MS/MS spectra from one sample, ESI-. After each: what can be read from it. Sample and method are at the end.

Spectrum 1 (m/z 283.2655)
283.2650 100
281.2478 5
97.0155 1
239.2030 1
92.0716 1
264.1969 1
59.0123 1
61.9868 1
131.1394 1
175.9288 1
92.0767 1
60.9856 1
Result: The ion is C18H35O2-. Possibly formed in the source. Retention 12.0 min. CE 24.

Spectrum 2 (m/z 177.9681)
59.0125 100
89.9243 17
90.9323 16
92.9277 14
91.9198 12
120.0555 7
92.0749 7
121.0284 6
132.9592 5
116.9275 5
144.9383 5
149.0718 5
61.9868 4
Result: Reads as inorganic or metal-containing ion. Confidence 0.80. Retention 11.9 min. CE 24.

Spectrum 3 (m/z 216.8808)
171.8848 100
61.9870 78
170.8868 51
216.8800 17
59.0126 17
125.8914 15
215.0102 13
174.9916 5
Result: Reads as inorganic or metal-containing ion. Confidence 0.80. Retention 11.9 min. CE 24.

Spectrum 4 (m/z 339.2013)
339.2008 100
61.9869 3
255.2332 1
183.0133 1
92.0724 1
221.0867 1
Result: Best ion formula, uncertain: C19H31O3S-. Retention 11.9 min. CE 24.

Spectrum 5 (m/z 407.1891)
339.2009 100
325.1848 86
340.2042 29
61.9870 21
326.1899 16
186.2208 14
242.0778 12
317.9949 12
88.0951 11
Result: Best ion formula, uncertain: C20H32NaO5S-. Another ion of the same compound would help confirm this. Confidence 0.70. Retention 12.0 min. CE 24.
Assigned peaks: 325.1848 C18H29O3S- (C2H3NaO2 lost); 339.2009 C19H31O3S- (CHNaO2 lost)

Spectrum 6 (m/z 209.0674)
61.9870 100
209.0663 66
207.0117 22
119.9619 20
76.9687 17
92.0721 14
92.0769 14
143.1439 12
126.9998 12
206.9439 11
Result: Formula: undetermined. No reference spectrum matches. Retention 11.8 min. CE 24.

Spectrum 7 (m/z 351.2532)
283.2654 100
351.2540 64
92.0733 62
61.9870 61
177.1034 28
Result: The ion is C19H36NaO4-. Another ion of the same compound would help confirm this. Retention 11.8 min. CE 24.

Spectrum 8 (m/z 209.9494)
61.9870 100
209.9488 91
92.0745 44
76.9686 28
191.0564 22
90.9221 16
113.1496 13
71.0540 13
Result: Reads as inorganic or metal-containing ion. Confidence 0.80. Retention 11.9 min. CE 24.

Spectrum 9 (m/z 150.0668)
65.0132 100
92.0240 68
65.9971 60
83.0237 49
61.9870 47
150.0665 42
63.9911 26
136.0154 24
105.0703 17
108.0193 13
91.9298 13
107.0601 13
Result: Mass differences fit C3H6 to 108.0193, HNCO to 107.0601. Formula: undetermined. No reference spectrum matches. Retention 12.0 min. CE 24.

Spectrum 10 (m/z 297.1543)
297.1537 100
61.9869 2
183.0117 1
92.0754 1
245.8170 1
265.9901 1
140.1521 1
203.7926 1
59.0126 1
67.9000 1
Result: The ion is C16H25O3S-. This scan alone may not settle the call. Retention 11.9 min. CE 24.

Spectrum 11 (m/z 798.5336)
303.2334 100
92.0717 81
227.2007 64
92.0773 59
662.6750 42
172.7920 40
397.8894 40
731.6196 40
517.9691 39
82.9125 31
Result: Probably PC 34:4, C42H76NO8P, as [M+HCOO]-. Retention 12.0 min. CE 24.

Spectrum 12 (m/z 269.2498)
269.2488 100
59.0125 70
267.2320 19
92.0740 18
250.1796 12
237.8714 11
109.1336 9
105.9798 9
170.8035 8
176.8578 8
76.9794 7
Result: Ion C17H33O2-, likely [M-H]- of C17H34O2; structure open. The spectrum may be mixed. Retention 12.0 min. CE 24.

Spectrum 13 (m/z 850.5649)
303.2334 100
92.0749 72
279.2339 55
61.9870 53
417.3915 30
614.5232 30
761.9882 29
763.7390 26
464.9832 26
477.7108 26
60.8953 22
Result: Best ion formula, uncertain: C47H81NO10P-. Retention 11.9 min. CE 24.

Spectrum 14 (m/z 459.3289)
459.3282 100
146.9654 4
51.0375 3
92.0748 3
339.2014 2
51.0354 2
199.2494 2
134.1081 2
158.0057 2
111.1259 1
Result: Best ion formula, uncertain: C32H43O2-. Possibly formed in the source. Retention 11.9 min. CE 24.

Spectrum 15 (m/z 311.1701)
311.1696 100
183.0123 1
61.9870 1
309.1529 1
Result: Best ion formula, uncertain: C17H27O3S-. Confidence 0.68. Retention 12.0 min. CE 24.
Assigned peaks: 183.0123 C8H7O3S- (C9H20 lost); 311.1696 C17H27O3S- precursor

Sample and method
Organism or sample type: Homo sapiens
Instrument: Thermo Q Exactive Orbitrap
Material: cultured cells
Strain: mobilized peripheral blood CD34+ cells
Run details: chromatography: Reversed phase; ACQUITY UPLC HSS T3 (150 x 2.1mm,1.8um); group: mPB-CD34+
Study: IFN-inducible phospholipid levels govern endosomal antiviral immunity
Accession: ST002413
